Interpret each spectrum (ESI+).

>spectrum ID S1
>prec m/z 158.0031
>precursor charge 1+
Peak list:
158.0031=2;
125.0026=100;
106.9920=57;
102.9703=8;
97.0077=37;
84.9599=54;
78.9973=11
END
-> Likely calcium adduct ion: CaC6H4N3+. Estimated probability 0.67. Retention time: 0.8 min.

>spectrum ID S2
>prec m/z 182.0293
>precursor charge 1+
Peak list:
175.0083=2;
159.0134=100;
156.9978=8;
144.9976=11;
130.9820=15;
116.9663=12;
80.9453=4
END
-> Reads as inorganic or metal-containing ion. This scan alone may not settle the call. Estimated probability 0.78. Retention time: 0.8 min.

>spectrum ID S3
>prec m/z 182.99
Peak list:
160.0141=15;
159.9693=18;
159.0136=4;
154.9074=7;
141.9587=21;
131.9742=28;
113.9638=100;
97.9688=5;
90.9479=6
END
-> Reads as inorganic or metal-containing ion. Estimated probability 0.80. Retention time: 0.8 min.

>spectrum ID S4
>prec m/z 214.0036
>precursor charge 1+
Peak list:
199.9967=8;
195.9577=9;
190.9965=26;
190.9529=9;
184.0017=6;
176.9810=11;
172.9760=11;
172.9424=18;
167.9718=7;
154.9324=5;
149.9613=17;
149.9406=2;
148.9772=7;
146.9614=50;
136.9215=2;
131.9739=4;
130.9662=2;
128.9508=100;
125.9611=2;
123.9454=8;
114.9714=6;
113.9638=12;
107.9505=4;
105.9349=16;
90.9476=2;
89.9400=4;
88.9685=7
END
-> Reads as inorganic or metal-containing ion. Estimated probability 0.80. Retention time: 0.8 min.

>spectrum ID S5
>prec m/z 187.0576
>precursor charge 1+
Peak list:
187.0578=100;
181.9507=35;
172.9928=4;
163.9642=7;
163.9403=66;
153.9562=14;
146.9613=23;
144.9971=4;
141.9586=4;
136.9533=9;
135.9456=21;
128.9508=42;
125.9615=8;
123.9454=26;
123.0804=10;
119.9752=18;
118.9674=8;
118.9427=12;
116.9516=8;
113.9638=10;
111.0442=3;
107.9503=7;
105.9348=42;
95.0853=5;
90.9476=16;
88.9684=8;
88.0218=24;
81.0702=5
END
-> No confident match or formula. Retention time: 0.9 min.

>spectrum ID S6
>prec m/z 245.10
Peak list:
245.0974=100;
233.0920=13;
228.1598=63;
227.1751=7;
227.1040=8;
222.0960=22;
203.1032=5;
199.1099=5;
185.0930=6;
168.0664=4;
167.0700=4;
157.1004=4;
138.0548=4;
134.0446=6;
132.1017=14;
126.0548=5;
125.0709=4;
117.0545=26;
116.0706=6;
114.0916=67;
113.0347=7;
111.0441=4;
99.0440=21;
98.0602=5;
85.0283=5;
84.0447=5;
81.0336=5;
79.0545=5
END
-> Small ions: 168.0664 C8H10NO3+, 138.0548 C7H8NO2+, 126.0548 C6H8NO2+, 125.0709 C6H9N2O+, 117.0545 C5H9O3+, 116.0706 C5H10NO2+, 114.0916 C6H12NO+, 113.0347 C4H5N2O2+, 99.0440 C5H7O2+, 98.0602 C5H8NO+, 85.0283 C4H5O2+, 84.0447 C4H6NO+, 81.0336 C5H5O+, 79.0545 C6H7+. Retention time: 0.9 min.

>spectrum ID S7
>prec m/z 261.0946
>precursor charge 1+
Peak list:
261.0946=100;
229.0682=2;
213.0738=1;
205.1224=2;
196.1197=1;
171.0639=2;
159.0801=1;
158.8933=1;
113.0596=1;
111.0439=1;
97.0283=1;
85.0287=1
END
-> Small ions: 111.0439 C6H7O2+, 97.0283 C5H5O2+, 85.0287 C4H5O2+. Retention time: 0.9 min.

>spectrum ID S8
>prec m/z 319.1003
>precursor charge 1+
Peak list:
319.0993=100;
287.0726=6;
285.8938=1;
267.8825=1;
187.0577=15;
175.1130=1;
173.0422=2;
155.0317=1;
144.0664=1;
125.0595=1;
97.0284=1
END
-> Small ions: 97.0284 C5H5O2+. Retention time: 0.9 min.

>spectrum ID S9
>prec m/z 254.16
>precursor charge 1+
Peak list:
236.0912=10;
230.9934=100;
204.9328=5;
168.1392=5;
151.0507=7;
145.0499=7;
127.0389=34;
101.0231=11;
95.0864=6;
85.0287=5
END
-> No confident match or formula. Retention time: 0.9 min.

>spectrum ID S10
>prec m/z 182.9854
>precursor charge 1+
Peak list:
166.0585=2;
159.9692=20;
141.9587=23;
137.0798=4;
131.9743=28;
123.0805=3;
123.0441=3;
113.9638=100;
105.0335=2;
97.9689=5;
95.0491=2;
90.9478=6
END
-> Reads as inorganic or metal-containing ion. Estimated probability 0.80. Retention time: 0.9 min.

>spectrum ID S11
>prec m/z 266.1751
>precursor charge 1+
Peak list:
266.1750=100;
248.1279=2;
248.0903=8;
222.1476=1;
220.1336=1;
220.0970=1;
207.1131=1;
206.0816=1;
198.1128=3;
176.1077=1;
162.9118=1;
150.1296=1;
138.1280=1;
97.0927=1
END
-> Small ions: 138.1280 C9H16N+. Retention time: 1.0 min.

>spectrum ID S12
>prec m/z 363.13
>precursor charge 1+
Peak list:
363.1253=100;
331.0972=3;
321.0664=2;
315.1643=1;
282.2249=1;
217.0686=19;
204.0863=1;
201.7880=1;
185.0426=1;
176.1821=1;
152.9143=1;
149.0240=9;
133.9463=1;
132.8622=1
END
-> Not annotated. Retention time: 1.0 min.

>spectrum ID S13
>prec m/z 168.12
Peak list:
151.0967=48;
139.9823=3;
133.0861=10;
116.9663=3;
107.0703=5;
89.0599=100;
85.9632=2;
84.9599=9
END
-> Unassigned. Retention time: 1.0 min.

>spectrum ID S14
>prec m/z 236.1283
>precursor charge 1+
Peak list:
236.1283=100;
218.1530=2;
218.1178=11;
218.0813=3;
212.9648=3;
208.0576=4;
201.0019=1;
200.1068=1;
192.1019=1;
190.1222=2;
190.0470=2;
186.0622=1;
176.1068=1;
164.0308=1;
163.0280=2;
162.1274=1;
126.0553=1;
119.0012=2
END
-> Small ions: 162.1274 C11H16N+, 126.0553 C6H8NO2+. Retention time: 1.0 min.

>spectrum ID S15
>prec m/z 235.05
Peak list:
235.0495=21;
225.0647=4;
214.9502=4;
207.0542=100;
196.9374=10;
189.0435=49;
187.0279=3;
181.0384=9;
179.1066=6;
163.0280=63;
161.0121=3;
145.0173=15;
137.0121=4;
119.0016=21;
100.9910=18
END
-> Reads as metal adduct ion. Estimated probability 0.90. Retention time: 1.0 min.

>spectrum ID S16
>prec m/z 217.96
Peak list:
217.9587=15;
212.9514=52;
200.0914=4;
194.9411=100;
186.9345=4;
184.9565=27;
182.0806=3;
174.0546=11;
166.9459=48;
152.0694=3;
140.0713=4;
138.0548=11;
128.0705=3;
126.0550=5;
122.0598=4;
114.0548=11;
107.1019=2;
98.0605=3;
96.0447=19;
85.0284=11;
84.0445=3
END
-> Reads as inorganic or metal-containing ion. Estimated probability 0.80. Retention time: 1.1 min.

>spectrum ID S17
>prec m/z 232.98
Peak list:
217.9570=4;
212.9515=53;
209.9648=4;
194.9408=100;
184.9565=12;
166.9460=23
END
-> Reads as inorganic or metal-containing ion. Estimated probability 0.80. Retention time: 1.1 min.

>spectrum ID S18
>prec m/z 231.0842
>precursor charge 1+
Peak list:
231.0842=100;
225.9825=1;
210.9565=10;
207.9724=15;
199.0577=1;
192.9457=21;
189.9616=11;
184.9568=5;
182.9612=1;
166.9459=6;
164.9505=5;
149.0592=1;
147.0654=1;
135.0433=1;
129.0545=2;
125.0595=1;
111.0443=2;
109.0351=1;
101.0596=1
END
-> Reads as inorganic or metal-containing ion. Estimated probability 0.80. Retention time: 1.1 min.

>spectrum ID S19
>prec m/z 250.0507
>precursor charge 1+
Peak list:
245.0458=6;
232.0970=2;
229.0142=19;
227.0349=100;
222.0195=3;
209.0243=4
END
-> Reads as metal adduct ion. Estimated probability 0.74. Retention time: 1.1 min.

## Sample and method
Source given for the study: environmental samples
Acquired on: Q Exactive
Material: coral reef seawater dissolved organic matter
Extract: PPL solid phase extraction
Setting: coral reef
Dataset: Coral Reef DOM - HRAMP
Tags: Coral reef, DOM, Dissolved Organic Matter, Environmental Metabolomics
